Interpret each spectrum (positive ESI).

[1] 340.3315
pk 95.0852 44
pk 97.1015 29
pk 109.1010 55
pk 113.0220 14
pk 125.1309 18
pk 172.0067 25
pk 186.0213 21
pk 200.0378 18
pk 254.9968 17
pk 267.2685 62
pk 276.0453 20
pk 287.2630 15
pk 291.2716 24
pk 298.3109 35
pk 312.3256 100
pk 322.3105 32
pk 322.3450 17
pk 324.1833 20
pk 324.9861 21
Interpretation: Small ions: 109.1010 C8H13+, 97.1015 C7H13+, 95.0852 C7H11+. Ranked ion formulas (unconfirmed): C20H42N3O+ 0.39. Observed at 1459 s.

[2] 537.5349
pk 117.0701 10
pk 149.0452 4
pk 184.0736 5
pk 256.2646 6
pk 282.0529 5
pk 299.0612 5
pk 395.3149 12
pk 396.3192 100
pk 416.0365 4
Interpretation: Tentative composition C34H69N2O2+. This scan alone may not settle the call. Much of the strong signal is not assigned to this ion. Observed at 1468 s.

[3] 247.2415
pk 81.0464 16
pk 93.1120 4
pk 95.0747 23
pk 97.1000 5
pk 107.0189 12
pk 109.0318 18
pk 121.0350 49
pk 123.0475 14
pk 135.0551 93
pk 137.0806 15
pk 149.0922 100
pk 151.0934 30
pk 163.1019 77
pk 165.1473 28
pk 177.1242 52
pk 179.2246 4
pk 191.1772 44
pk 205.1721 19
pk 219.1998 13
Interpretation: Ion formula C18H31+; adduct and structure open. This scan alone may not settle the call. Much of the strong signal is not assigned to this ion. Observed at 1511 s.

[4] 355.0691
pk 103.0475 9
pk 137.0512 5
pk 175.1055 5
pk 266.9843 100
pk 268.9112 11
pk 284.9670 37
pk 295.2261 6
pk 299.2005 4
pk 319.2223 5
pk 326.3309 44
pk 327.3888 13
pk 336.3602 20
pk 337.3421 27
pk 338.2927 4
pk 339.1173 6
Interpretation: Reads as siloxane background ion. This scan alone may not settle the call. Observed at 1519 s.

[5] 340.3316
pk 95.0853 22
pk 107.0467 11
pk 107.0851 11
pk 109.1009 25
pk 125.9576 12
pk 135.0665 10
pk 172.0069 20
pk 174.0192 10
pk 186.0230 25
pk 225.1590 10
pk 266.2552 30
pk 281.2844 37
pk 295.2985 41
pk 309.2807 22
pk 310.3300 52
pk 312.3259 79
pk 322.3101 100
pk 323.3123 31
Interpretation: Small ions: 109.1009 C8H13+, 107.0851 C8H11+, 95.0853 C7H11+. Observed at 1528 s.

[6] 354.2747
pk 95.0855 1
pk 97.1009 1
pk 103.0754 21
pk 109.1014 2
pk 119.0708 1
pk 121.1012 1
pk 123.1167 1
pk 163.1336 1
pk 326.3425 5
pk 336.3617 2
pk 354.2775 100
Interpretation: Ion formula C22H37NNaO+; adduct and structure open. This ion alone may not settle the call. Observed at 1533 s.

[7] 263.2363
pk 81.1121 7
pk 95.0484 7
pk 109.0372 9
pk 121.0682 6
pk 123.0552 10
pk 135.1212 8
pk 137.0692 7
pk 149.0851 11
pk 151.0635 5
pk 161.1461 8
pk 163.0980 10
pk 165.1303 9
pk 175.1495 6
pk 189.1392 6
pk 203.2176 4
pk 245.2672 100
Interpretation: Ion formula C18H31O+; adduct and structure open. This scan alone may not settle the call. Much of the strong signal is not assigned to this ion. Observed at 1557 s.

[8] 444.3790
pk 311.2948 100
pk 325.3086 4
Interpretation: Ranked ion formulas (unconfirmed): C24H50N3O4+ 0.47. Observed at 1564 s.

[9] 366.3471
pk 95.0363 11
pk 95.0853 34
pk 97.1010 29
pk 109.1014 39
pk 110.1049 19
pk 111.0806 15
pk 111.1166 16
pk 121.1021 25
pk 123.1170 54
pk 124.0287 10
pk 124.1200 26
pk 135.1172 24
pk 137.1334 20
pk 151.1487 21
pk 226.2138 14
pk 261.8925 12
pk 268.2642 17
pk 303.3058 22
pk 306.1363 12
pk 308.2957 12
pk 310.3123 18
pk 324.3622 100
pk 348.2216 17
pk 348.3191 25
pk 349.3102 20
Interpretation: Small ions: 151.1487 C11H19+, 137.1334 C10H17+, 135.1172 C10H15+, 123.1170 C9H15+, 121.1021 C9H13+, 111.1166 C8H15+, 111.0806 C7H11O+, 109.1014 C8H13+, 97.1010 C7H13+, 95.0853 C7H11+. Observed at 1567 s.

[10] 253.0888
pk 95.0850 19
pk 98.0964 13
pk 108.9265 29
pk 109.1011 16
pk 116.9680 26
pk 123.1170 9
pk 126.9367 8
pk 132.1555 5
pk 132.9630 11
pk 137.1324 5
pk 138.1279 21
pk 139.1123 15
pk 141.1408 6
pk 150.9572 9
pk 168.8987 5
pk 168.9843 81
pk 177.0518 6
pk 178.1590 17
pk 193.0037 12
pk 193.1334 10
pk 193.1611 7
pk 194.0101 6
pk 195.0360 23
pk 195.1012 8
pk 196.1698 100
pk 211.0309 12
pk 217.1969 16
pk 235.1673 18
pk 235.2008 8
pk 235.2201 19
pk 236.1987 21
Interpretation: Small ions: 139.1123 C9H15O+, 123.1170 C9H15+, 109.1011 C8H13+, 95.0850 C7H11+. Observed at 1569 s.

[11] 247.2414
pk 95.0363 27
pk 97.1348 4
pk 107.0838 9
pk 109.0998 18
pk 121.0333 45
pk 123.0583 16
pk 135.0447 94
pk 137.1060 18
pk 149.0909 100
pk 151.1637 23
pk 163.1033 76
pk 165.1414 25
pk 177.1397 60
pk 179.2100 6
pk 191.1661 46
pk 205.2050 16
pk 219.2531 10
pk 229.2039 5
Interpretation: Ion formula C18H31+; adduct and structure open. This scan alone may not settle the call. Much of the strong signal is not assigned to this ion. Observed at 1575 s.

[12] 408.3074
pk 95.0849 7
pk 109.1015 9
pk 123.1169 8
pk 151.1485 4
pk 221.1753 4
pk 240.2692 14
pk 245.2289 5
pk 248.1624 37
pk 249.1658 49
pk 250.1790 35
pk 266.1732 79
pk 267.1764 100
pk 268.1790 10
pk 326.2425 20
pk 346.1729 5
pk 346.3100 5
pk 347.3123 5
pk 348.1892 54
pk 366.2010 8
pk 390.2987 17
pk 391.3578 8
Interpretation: Losses from the precursor: H2O to 390.2987. Small ions: 123.1169 C9H15+, 109.1015 C8H13+. Observed at 1577 s.

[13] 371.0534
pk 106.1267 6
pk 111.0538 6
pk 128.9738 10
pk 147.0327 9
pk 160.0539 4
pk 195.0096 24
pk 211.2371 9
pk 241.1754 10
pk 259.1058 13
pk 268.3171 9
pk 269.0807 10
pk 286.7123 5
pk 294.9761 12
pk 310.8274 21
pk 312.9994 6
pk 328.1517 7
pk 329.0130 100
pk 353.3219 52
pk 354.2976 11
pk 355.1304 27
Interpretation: Reads as metal adduct ion. This scan alone may not settle the call. Observed at 1585 s.

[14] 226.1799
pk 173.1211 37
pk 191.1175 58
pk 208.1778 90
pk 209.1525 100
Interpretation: Tentative composition C13H24NO2+. This scan alone may not settle the call. Much of the strong signal is not assigned to this ion. Observed at 1590 s.

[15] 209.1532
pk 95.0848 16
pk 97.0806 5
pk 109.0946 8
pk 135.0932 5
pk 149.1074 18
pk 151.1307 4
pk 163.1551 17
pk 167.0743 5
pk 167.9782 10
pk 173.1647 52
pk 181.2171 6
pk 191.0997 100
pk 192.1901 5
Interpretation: Ion formula C13H21O2+; adduct and structure open. This scan alone may not settle the call. Much of the strong signal is not assigned to this ion. Observed at 1595 s.

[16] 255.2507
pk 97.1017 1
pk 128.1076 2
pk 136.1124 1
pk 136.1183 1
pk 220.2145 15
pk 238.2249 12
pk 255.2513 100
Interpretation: Ion formula C16H32NO+; adduct and structure open. What was isolated is the M+1 isotope of that ion. Observed at 1600 s.

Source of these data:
Organism: Homo sapiens
Instrument: LTQ Orbitrap Velos
Time: 24 hours
Treatment: MERS-CoV delta35 mutant infection
Method: lipidomics, positive mode
Material: Calu-3 2B4 cells
Data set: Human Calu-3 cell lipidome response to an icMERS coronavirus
